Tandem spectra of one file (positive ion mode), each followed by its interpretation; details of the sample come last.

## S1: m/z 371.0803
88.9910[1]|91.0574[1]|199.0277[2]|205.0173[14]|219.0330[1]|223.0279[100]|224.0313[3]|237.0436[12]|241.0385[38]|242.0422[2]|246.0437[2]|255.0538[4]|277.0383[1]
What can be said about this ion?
Likely metal adduct ion. It comes off at 471 s.

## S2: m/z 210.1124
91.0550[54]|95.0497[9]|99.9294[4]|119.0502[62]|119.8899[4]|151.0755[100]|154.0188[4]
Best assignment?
Losses from the precursor: C3H9NO2 to 119.0502. By mass alone: 95.0497 C6H7O+. It comes off at 401 s.

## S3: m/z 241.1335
140.0792[4]|160.0759[100] C10H10NO+ (loss of C5H7N)|169.9342[21]|204.1656[4]|241.1350[6] C15H17N2O+ (precursor)
Which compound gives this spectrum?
Likely formula C15H16N2O ([M+H]+, ion C15H17N2O+). It comes off at 274 s.

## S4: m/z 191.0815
59.9595[4]|79.9032[5]|145.0715[6]|145.0762[39] C9H9N2+ (loss of CH2O2)|151.8901[6]|173.0712[100] C10H9N2O+ (loss of H2O)|182.1278[5]
Which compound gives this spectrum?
Tentatively Procodazole, O=C(O)CCc1nc2ccccc2[nH]1 (C10H10N2O2, [M+H]+). It comes off at 293 s.
Possible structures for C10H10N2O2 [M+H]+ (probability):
  Procodazole, O=C(O)CCc1nc2ccccc2[nH]1 (0.66)
  something else (0.34)

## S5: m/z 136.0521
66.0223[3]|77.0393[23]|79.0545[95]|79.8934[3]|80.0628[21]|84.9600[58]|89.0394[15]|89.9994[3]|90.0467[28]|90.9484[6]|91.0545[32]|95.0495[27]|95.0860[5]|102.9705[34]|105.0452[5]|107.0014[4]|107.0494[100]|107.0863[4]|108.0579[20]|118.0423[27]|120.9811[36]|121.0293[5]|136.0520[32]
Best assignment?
Losses from the precursor: H2O to 118.0423, CO to 108.0579, CH2O2 to 90.0467. By mass alone: 107.0494 C7H7O+, 95.0495 C6H7O+, 91.0545 C7H7+, 79.0545 C6H7+, 77.0393 C6H5+. Commonly read as 91.0545 (benzyl or tropylium), though other structures fit. It comes off at 240 s.

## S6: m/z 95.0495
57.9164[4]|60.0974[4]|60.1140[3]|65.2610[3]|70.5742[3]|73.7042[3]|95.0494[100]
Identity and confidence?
Best ion formula, uncertain: C6H7O+. Possibly formed in the source. It comes off at 398 s.

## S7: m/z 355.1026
77.9913[3]|114.1318[3]|153.9482[3]|165.0410[18]|183.0506[42] C5H11O7+|189.0414[4]|201.0619[3]|207.0504[100] C7H11O7+|208.0541[5]|221.0672[6]|225.0610[94] C7H13O8+|226.0648[5]|295.0832[4]|313.0937[4]|319.0826[4]|337.0924[41] C16H17O8+ (loss of H2O)|355.1053[4] C16H19O9+ (precursor)
Which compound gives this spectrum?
Best ion formula, uncertain: C16H19O9+. It comes off at 471 s.

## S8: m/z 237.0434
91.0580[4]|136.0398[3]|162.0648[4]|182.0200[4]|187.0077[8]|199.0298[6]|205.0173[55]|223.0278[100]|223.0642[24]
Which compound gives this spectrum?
Losses from the precursor: CH4O to 205.0173. Formula candidates: C11H10ClN2O2+ 0.11. It comes off at 470 s.

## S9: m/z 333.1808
53.9100[5]|160.0758[51] C10H10NO+|184.0764[7] C12H10NO+|186.0914[100] C12H12NO+|186.8190[6]|187.0958[7]|198.0930[21]|202.0885[6]|214.0874[10] C13H12NO2+|216.1034[10] C13H14NO2+|232.0990[25]|241.1540[6]|244.0986[26]|304.1571[10]|316.1568[31]
Which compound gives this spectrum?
Likely formula C18H24N2O4 ([M+H]+, ion C18H25N2O4+). It comes off at 413 s.

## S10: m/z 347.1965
50.0743[6]|117.9892[7]|120.0817[40] C8H10N+|131.0737[8]|147.0692[34] C9H9NO+•|148.0769[27] C9H10NO+|151.0755[100] C9H11O2+|152.0797[7]|162.0917[57] C10H12NO+|180.1022[86] C10H14NO2+|184.1669[6]|225.0676[6]|263.2663[7]
What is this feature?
Best ion formula, uncertain: C19H27N2O4+. It comes off at 290 s.

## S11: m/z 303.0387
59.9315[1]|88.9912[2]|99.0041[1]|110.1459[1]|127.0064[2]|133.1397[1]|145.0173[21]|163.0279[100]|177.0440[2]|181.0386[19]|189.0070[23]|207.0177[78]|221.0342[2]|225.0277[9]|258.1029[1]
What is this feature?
Likely metal adduct ion. It comes off at 287 s.

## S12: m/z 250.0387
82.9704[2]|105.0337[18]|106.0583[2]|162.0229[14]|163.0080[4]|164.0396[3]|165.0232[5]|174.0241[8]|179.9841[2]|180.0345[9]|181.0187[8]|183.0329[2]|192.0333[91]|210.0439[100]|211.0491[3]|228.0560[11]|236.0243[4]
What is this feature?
Reads as calcium adduct ion (CaC10H12NO4+). It comes off at 372 s.

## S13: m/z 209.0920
55.9441[4]|69.1006[4]|110.0603[100] C6H8NO+ (loss of C4H5NO2)|122.0602[71] C7H8NO+ (loss of C3H5NO2)|134.0611[5] C8H8NO+ (loss of C2H5NO2)|146.0613[28] C9H8NO+ (loss of CH5NO2)|152.0708[57] C8H10NO2+ (loss of C2H3NO)|164.0716[8] C9H10NO2+ (loss of CH3NO)
Which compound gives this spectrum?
Likely formula C10H12N2O3 ([M+H]+, ion C10H13N2O3+). It comes off at 240 s.

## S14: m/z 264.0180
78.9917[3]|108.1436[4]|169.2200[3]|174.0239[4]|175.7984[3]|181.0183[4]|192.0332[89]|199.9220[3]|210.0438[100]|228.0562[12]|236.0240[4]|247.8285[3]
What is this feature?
Reads as calcium adduct ion (CaC10H10NO5+). It comes off at 372 s.

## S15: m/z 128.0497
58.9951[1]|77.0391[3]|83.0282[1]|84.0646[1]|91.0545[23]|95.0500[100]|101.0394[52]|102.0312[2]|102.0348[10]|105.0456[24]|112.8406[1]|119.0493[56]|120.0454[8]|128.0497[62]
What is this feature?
Ion formula C9H6N+; adduct and structure open. This ion alone may not settle the call. Much of the strong signal is not assigned to this ion. It comes off at 374 s.

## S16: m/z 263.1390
100.9586[5]|160.0760[39] C10H10NO+|166.2043[6]|170.9688[5]|172.0758[100] C11H10NO+ (loss of C3H9NO2)|174.0916[41] C11H12NO+ (loss of C3H7NO2)|227.0164[6]
What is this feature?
Best ion formula, uncertain: C14H19N2O3+. It comes off at 277 s.

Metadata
MS platform: Thermo Fusion
Sample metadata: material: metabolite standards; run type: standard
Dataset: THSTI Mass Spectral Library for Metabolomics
Keywords: metabolomics, standards
